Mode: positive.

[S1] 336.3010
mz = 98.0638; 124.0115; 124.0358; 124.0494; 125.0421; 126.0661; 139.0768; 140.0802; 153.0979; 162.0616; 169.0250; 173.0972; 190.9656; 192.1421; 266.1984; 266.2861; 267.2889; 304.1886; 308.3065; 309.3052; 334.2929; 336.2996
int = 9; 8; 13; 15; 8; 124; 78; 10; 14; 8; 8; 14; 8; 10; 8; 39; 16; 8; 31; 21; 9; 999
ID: Best ion formula, uncertain: C20H38N3O+. A better scan would help confirm this. Estimated probability 0.72. Observed at 369 s.
Peaks:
  308.3065: C19H38N3+ loss of CO
  266.2861: C18H36N+ loss of C2H2N2O
  173.0972: C12H13O+
  126.0661: C5H8N3O+
  124.0494: C5H6N3O+

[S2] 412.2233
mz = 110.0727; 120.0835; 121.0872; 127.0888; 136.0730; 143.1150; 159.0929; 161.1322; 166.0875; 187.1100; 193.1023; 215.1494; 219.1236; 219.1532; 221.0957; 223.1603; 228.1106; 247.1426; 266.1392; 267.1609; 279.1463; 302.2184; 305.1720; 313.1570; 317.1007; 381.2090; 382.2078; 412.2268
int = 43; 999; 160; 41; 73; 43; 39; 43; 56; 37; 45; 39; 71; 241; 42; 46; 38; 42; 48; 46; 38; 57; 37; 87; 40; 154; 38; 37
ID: Best ion formula, uncertain: C23H30N3O4+. Some main peaks are unassigned, so the spectrum may be mixed. Observed at 237 s.

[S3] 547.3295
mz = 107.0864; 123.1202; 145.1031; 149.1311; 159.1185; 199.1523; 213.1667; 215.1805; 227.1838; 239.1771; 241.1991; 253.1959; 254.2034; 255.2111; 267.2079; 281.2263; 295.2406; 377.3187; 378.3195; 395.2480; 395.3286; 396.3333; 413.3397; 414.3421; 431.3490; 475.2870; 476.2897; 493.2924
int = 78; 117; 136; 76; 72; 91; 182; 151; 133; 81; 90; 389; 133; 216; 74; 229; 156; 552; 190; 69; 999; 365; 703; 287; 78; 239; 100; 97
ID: Likely formula C28H50O8S ([M+H]+, ion C28H51O8S+). Some main peaks are unassigned, so the spectrum may be mixed. Observed at 307 s.

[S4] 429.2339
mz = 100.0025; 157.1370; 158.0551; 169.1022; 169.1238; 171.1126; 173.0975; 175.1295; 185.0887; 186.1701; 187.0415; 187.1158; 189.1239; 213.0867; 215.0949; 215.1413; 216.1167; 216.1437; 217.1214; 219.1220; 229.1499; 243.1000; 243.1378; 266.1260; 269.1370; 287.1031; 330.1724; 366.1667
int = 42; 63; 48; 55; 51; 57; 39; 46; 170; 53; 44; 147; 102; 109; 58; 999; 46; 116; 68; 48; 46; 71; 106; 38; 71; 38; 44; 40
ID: Likely formula C19H32N4O7 ([M+H]+, ion C19H33N4O7+). A better scan would help confirm this. Estimated probability 0.93. Observed at 131 s.
Peaks:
  366.1667: C17H24N3O6+ loss of C2H9NO
  243.1378: C16H19O2+
  243.1000: C10H15N2O5+
  219.1220: C10H19O5+
  217.1214: C14H17O2+
  213.0867: C9H13N2O4+
  189.1239: C8H17N2O3+
  171.1126: C8H15N2O2+
  169.1238: C10H17O2+
  169.1022: C13H13+
  158.0551: C5H8N3O3+
  100.0025: C3H2NO3+
Possible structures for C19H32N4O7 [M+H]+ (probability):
  CC(C)C(N)C(=O)NC(CC(=O)O)C(=O)N1CCCC1C(=O)NC(C(=O)O)C(C)C (in silico) (0.15)
  not listed (0.85)

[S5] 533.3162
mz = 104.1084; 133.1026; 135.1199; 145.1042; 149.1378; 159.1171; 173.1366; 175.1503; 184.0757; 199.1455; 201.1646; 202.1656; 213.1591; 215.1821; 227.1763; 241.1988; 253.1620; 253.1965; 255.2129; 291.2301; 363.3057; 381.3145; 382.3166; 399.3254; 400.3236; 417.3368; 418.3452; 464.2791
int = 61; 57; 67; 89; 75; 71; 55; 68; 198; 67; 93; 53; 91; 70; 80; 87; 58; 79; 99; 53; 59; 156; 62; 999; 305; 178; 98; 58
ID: Composition C27H49O8S+; not identified further. Observed at 287 s.

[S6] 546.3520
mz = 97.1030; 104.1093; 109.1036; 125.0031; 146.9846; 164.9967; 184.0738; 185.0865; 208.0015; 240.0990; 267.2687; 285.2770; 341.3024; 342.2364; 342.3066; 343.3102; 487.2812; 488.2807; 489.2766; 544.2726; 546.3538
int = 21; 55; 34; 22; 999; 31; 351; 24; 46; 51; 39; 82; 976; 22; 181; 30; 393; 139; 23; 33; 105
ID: Probably LPC 18:0, C26H54NO7P, as [M+Na]+. Estimated probability 0.77. Observed at 380 s.
Peaks:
  546.3538: precursor
  487.2812: C23H45NaO7P+ loss of C3H9N
  341.3024: C21H41O3+
  285.2770: C18H37O2+
  146.9846: C4H4O4P+

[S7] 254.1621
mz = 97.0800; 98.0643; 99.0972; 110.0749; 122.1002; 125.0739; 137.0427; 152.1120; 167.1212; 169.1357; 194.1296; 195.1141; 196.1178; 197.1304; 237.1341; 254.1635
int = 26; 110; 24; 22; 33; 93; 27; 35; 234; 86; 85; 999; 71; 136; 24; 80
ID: Likely formula C11H19N5O2 ([M+H]+, ion C11H20N5O2+). Class: Carboxylic acids and derivatives. A better scan would help confirm this. Estimated probability 0.89. Observed at 29 s.
Peaks:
  254.1635: precursor
  197.1304: C10H17N2O2+ loss of CH3N3
  195.1141: C10H15N2O2+ loss of CH5N3
  194.1296: C10H16N3O+ loss of CH4N2O
Possible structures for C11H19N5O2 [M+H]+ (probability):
  Verpacamide A, NC(N)=NCCCC1NC(=O)C2CCCN2C1=O (0.41)
  not listed (0.59)

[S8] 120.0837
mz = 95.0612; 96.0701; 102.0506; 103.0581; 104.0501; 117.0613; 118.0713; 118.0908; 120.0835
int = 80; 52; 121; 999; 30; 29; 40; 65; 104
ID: Neutral losses: NH3 to 103.0581. Formula candidates: C5H14NS+ 0.74. Top candidate: [M+H]+ of C5H13NS. Observed at 27 s.

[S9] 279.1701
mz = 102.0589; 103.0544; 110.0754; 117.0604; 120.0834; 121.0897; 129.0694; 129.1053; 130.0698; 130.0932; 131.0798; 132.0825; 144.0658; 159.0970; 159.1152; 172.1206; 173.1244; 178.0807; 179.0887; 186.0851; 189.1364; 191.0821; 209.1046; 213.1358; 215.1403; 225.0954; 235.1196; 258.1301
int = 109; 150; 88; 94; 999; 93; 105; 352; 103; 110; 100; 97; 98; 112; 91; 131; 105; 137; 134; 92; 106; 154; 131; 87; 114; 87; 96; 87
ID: Composition C15H23N2O3+; not identified further. A better scan would help confirm this. Some main peaks are unassigned, so the spectrum may be mixed. Observed at 206 s.

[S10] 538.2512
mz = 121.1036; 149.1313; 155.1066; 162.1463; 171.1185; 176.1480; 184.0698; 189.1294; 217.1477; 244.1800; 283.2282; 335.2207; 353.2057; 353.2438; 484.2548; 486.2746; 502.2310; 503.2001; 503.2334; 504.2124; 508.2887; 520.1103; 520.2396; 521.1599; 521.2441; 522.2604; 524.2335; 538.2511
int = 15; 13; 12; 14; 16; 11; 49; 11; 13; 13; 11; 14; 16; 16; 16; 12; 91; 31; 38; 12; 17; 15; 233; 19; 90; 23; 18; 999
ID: Neutral losses: H2O to 520.2396, 2 H2O to 502.2310. Observed at 282 s.

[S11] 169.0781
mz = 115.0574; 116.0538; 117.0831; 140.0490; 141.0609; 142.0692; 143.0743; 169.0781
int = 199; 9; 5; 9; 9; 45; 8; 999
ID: Formula candidates: C8H13N2S+ 0.62. Top candidate: [M+H]+ of C8H12N2S. Assuming C8H13N2S+: peaks explained: 142.0692 C7H12NS+, 116.0538 C5H10NS+, 115.0574 C6H11S+. Observed at 199 s.

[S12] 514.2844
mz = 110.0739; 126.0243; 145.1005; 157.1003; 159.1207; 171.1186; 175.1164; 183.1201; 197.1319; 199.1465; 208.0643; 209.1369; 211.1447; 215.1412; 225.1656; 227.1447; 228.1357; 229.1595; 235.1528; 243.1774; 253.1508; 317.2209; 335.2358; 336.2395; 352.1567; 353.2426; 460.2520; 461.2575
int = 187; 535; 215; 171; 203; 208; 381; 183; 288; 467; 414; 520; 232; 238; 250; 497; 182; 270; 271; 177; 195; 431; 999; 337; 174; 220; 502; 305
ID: Likely formula C26H43NO7S ([M+H]+, ion C26H44NO7S+). Class: Steroids and steroid derivatives. Estimated probability 0.82. Observed at 212 s.
Peaks:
  461.2575: C23H41O7S+ loss of C3H3N
  460.2520: C26H38NO4S+ loss of 3 H2O
  352.1567: C18H26NO4S+
  335.2358: C24H31O+
  243.1774: C14H27OS+
  229.1595: C16H21O+
  215.1412: C15H19O+
  208.0643: C7H14NO4S+
  199.1465: C15H19+
  197.1319: C15H17+
  183.1201: C11H19S+
  175.1164: C9H19OS+
  171.1186: C13H15+
  159.1207: C9H19S+
  157.1003: C12H13+
  145.1005: C11H13+
Possible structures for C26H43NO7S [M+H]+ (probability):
  7-oxo-taurodeoxycholate, CC(CCC(=O)NCCS(=O)(=O)O)C1CCC2C3C(=O)CC4CC(O)CCC4(C)C3CC(O)C12C (0.17)
  not listed (0.83)

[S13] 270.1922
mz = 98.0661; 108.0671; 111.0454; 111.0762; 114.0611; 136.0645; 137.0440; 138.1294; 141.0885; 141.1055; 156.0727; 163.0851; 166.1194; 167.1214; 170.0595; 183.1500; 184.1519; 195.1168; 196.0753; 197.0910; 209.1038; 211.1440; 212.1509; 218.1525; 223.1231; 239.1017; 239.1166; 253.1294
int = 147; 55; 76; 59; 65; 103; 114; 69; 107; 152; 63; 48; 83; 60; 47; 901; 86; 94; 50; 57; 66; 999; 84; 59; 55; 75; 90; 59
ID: Best ion formula, uncertain: C12H24N5O2+. Estimated probability 0.52. Observed at 44 s.
Peaks:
  212.1509: C9H18N5O+ loss of C3H6O
  211.1440: C11H19N2O2+ loss of CH5N3
  183.1500: C10H19N2O+ loss of C2H5N3O
  163.0851: C9H11N2O+
  138.1294: C9H16N+
  111.0454: C6H7O2+
Possible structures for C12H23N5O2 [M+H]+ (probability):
  cyclo(L-Leu-Arg), CC(C)CC1NC(=O)C(CCCNC(=N)N)NC1=O (0.23)
  not listed (0.77)

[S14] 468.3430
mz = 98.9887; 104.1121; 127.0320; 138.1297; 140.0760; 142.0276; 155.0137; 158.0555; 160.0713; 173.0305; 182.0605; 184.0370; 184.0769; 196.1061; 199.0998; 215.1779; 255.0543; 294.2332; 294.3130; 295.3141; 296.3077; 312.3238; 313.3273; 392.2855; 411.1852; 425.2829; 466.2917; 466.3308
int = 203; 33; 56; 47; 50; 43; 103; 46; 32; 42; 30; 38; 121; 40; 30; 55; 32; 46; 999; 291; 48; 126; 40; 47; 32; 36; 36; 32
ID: Probably LPE O-18:0, C23H50NO6P, as [M+H]+. Estimated probability 0.82. Observed at 390 s.
Peaks:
  312.3238: C20H42NO+
  294.3130: C20H40N+
  215.1779: C16H23+

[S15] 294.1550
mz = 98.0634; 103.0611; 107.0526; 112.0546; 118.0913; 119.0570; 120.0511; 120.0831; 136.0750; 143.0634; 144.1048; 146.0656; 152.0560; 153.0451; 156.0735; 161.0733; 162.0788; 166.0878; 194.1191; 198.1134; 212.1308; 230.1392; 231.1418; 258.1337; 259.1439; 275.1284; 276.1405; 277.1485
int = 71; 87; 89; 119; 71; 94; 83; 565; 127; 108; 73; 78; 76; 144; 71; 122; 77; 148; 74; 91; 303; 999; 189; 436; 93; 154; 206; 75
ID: Composition C12H24NO7+; not identified further. A better scan would help confirm this. Observed at 28 s.

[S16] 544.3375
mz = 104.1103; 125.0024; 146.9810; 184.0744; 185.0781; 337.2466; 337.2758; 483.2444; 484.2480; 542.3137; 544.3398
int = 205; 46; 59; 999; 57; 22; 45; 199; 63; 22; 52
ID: Probably LPC 20:4, C28H50NO7P, as [M+H]+. Estimated probability 0.73. Observed at 347 s.
Peaks:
  544.3398: precursor
  337.2758: C21H37O3+

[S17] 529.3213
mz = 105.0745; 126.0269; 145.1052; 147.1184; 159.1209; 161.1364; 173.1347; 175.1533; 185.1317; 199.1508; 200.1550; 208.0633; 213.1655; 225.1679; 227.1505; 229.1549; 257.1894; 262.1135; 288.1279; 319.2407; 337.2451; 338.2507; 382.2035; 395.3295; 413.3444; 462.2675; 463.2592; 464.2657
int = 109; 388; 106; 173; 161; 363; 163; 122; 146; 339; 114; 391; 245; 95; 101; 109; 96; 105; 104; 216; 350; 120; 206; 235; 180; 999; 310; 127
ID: Likely formula C28H50O8S ([M+H-H2O]+, ion C28H49O7S+). Class: Steroids and steroid derivatives. A better scan would help confirm this. Estimated probability 0.75. Observed at 308 s.
Peaks:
  413.3444: C25H49O2S+
  257.1894: C18H25O+
  225.1679: C14H25S+
  199.1508: C12H23S+
  185.1317: C14H17+
  175.1533: C10H23S+
  173.1347: C10H21S+
  161.1364: C9H21S+
  159.1209: C9H19S+
  147.1184: C11H15+
  145.1052: C8H17S+
  105.0745: C5H13S+
Possible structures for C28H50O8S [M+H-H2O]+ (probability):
  CC(CCC(C)C(C)(O)COS(=O)(=O)O)C1CCC2C3C(O)CC4CC(O)CCC4(C)C3CC(O)C12C (in silico) (0.08)
  CC(CCC(C)(O)C(C)(C)OS(=O)(=O)O)C1CCC2C3C(O)CC4CC(O)CCC4(C)C3CC(O)C12C (in silico) (0.05)
  not listed (0.87)

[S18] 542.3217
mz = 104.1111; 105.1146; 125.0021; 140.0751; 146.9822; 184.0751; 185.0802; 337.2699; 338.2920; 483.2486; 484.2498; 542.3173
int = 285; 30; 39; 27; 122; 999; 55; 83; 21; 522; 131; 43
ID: Best ion formula, uncertain: C26H50NNaO7P+. Estimated probability 0.87. Observed at 350 s.
Peaks:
  542.3173: precursor
  483.2486: C23H41NaO7P+ loss of C3H9N
  337.2699: C19H38NaO3+
  146.9822: C2H5NaO4P+

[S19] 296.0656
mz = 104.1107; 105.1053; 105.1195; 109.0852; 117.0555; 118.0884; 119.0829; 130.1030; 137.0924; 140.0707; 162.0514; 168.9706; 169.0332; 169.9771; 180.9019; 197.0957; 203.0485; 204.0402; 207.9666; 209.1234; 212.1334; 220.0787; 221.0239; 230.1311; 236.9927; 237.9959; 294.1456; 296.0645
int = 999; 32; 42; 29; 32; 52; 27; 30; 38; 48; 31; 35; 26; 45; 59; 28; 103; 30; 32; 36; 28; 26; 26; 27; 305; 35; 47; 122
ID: Best ion formula, uncertain: C8H20KNO6P+. A better scan would help confirm this. Some main peaks are unassigned, so the spectrum may be mixed. Observed at 16 s.

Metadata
Source given for the study: animalia
Mass spectrometer: maXis
Preparation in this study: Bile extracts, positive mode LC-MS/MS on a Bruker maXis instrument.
Method: positive mode LC-MS/MS, maXis
Material: bile
Data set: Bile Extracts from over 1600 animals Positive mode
Tags: Bile Acids, Animals, Bile Salts
MassIVE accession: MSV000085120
